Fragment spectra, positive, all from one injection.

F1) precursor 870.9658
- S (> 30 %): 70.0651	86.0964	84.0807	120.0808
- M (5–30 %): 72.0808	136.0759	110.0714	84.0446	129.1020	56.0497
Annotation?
Small ions: 136.0759 C8H10NO+, 86.0964 C5H12N+, 84.0807 C5H10N+, 84.0446 C4H6NO+, 72.0808 C4H10N+, 70.0651 C4H8N+, 56.0497 C3H6N+. Formula: undetermined. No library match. Retention time: 7.3 min.

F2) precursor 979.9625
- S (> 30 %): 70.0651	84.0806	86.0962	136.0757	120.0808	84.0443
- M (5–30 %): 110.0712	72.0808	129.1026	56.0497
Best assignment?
Small ions: 136.0757 C8H10NO+, 110.0712 C5H8N3+, 86.0962 C5H12N+, 84.0806 C5H10N+, 84.0443 C4H6NO+, 72.0808 C4H10N+, 70.0651 C4H8N+, 56.0497 C3H6N+. Formula: undetermined. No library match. Retention time: 7.5 min.

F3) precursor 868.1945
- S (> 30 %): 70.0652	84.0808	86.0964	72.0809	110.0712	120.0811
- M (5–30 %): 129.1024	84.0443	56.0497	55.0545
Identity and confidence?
Small ions: 110.0712 C5H8N3+, 86.0964 C5H12N+, 84.0808 C5H10N+, 84.0443 C4H6NO+, 72.0809 C4H10N+, 70.0652 C4H8N+, 56.0497 C3H6N+, 55.0545 C4H7+. Formula: undetermined. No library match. Retention time: 6.0 min.

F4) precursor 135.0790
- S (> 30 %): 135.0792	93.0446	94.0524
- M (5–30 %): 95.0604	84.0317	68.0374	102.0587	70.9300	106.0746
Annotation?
Small ions: 95.0604 C5H7N2+, 93.0446 C5H5N2+. Formula: undetermined. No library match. Retention time: 8.9 min.

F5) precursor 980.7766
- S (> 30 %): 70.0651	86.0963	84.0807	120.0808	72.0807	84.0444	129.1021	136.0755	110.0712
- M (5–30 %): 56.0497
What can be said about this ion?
Small ions: 136.0755 C8H10NO+, 110.0712 C5H8N3+, 86.0963 C5H12N+, 84.0807 C5H10N+, 84.0444 C4H6NO+, 72.0807 C4H10N+, 70.0651 C4H8N+, 56.0497 C3H6N+. Formula: undetermined. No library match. Retention time: 5.7 min.

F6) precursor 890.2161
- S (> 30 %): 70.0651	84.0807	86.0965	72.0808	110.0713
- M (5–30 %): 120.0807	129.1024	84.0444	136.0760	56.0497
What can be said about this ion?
Small ions: 136.0760 C8H10NO+, 110.0713 C5H8N3+, 86.0965 C5H12N+, 84.0807 C5H10N+, 84.0444 C4H6NO+, 72.0808 C4H10N+, 70.0651 C4H8N+, 56.0497 C3H6N+. Formula: undetermined. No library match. Retention time: 5.9 min.

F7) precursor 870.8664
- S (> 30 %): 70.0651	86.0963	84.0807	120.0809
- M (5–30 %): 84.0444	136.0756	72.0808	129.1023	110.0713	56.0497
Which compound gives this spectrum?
Small ions: 136.0756 C8H10NO+, 110.0713 C5H8N3+, 86.0963 C5H12N+, 84.0807 C5H10N+, 84.0444 C4H6NO+, 72.0808 C4H10N+, 70.0651 C4H8N+, 56.0497 C3H6N+. Formula: undetermined. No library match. Retention time: 7.8 min.

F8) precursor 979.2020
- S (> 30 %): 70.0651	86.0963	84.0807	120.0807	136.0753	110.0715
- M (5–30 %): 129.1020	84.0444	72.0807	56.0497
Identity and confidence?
Small ions: 86.0963 C5H12N+, 84.0807 C5H10N+, 84.0444 C4H6NO+, 72.0807 C4H10N+, 70.0651 C4H8N+, 56.0497 C3H6N+. Formula: undetermined. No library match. Retention time: 7.2 min.

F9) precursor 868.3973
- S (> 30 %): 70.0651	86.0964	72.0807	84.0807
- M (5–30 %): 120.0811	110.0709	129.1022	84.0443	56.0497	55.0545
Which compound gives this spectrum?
Small ions: 110.0709 C5H8N3+, 86.0964 C5H12N+, 84.0807 C5H10N+, 84.0443 C4H6NO+, 72.0807 C4H10N+, 70.0651 C4H8N+, 56.0497 C3H6N+, 55.0545 C4H7+. Formula: undetermined. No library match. Retention time: 6.0 min.

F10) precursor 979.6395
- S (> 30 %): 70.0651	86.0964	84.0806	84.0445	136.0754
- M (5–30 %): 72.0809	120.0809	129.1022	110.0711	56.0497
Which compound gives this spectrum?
Small ions: 136.0754 C8H10NO+, 110.0711 C5H8N3+, 86.0964 C5H12N+, 84.0806 C5H10N+, 84.0445 C4H6NO+, 72.0809 C4H10N+, 70.0651 C4H8N+, 56.0497 C3H6N+. Formula: undetermined. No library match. Retention time: 7.6 min.

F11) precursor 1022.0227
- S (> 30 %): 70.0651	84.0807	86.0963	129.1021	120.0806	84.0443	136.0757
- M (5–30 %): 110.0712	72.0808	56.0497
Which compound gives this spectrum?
Small ions: 136.0757 C8H10NO+, 110.0712 C5H8N3+, 86.0963 C5H12N+, 84.0807 C5H10N+, 84.0443 C4H6NO+, 72.0808 C4H10N+, 70.0651 C4H8N+, 56.0497 C3H6N+. Formula: undetermined. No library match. Retention time: 6.2 min.

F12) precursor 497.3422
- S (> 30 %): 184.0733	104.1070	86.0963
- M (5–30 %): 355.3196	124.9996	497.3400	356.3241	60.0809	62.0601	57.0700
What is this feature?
The ion is C24H51NO7P+. What was isolated is the M+1 isotope of that ion. Retention time: 8.4 min.

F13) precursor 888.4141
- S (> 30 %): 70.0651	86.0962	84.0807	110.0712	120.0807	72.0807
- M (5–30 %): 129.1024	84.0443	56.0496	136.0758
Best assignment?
Small ions: 136.0758 C8H10NO+, 110.0712 C5H8N3+, 86.0962 C5H12N+, 84.0807 C5H10N+, 84.0443 C4H6NO+, 72.0807 C4H10N+, 70.0651 C4H8N+, 56.0496 C3H6N+. Formula: undetermined. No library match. Retention time: 6.3 min.

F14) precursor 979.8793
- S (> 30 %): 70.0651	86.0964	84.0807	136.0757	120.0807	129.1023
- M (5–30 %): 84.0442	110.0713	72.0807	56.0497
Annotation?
Small ions: 136.0757 C8H10NO+, 110.0713 C5H8N3+, 86.0964 C5H12N+, 84.0807 C5H10N+, 84.0442 C4H6NO+, 72.0807 C4H10N+, 70.0651 C4H8N+, 56.0497 C3H6N+. Formula: undetermined. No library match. Retention time: 7.5 min.

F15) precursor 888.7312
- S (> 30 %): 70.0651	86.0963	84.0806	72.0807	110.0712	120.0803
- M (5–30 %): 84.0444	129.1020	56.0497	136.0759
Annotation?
Small ions: 136.0759 C8H10NO+, 110.0712 C5H8N3+, 86.0963 C5H12N+, 84.0806 C5H10N+, 84.0444 C4H6NO+, 72.0807 C4H10N+, 70.0651 C4H8N+, 56.0497 C3H6N+. Formula: undetermined. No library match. Retention time: 6.7 min.

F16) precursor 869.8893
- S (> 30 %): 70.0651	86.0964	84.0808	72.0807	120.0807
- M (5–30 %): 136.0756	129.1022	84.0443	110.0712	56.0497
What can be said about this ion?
Small ions: 136.0756 C8H10NO+, 110.0712 C5H8N3+, 86.0964 C5H12N+, 84.0808 C5H10N+, 84.0443 C4H6NO+, 72.0807 C4H10N+, 70.0651 C4H8N+, 56.0497 C3H6N+. Formula: undetermined. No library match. Retention time: 6.7 min.

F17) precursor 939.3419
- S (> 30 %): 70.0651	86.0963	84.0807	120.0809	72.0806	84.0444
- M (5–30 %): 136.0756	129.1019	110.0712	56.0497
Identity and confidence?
Small ions: 136.0756 C8H10NO+, 110.0712 C5H8N3+, 86.0963 C5H12N+, 84.0807 C5H10N+, 84.0444 C4H6NO+, 72.0806 C4H10N+, 70.0651 C4H8N+, 56.0497 C3H6N+. Formula: undetermined. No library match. Retention time: 6.0 min.

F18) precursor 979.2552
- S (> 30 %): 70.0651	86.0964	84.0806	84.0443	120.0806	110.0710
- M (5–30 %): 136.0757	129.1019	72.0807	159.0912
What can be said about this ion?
Small ions: 159.0912 C10H11N2+, 136.0757 C8H10NO+, 110.0710 C5H8N3+, 86.0964 C5H12N+, 84.0806 C5H10N+, 84.0443 C4H6NO+, 72.0807 C4H10N+, 70.0651 C4H8N+. Formula: undetermined. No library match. Retention time: 7.6 min.

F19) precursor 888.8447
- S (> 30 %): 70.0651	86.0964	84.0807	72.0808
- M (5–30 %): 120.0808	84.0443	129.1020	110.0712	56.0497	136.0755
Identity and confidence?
Small ions: 136.0755 C8H10NO+, 110.0712 C5H8N3+, 86.0964 C5H12N+, 84.0807 C5H10N+, 84.0443 C4H6NO+, 72.0808 C4H10N+, 70.0651 C4H8N+, 56.0497 C3H6N+. Formula: undetermined. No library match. Retention time: 6.1 min.

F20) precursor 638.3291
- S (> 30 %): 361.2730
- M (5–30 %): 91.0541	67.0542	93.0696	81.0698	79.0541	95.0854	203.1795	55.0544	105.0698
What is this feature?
Likely the lipid LPI 20:4 (C29H49O12P, [M+NH4]+). Retention time: 9.1 min.
Assigned peaks: 361.2730 C23H37O3+ | 203.1795 C15H23+ | 105.0698 C8H9+ | 95.0854 C7H11+ | 93.0696 C7H9+ | 91.0541 C7H7+ | 81.0698 C6H9+ | 79.0541 C6H7+ | 67.0542 C5H7+ | 55.0544 C4H7+

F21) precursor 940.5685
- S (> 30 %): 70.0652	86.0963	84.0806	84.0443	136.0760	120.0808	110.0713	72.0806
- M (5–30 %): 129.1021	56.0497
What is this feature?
Small ions: 136.0760 C8H10NO+, 110.0713 C5H8N3+, 86.0963 C5H12N+, 84.0806 C5H10N+, 84.0443 C4H6NO+, 72.0806 C4H10N+, 70.0652 C4H8N+, 56.0497 C3H6N+. Formula: undetermined. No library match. Retention time: 7.8 min.

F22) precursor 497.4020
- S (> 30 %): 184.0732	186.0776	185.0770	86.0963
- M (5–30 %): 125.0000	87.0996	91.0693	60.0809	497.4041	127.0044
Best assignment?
Small ions: 86.0963 C5H12N+, 60.0809 C3H10N+. Formula: undetermined. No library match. Retention time: 7.0 min.

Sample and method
Sample origin: Mus musculus
MS platform: Q Exactive
Material: liver
Genotype: Baat knockout
Extract: 70% methanol
Title: BAAT knockout mouse metabolome
